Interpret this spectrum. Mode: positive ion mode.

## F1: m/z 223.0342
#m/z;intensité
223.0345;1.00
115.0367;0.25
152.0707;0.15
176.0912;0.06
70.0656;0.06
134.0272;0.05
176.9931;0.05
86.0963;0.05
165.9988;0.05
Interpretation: Mass differences fit C2H6O to 176.9931. Formula: undetermined. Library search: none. Elutes at 0.3 min.

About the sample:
Species: Mus musculus
Instrument: Q Exactive
Sex: female
Extract: methanol-water (1:1)
Method: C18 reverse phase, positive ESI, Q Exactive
Material: kidney
Dataset: ABX 3D Mouse Plates 17-21
Keywords: Antibiotics, mouse models
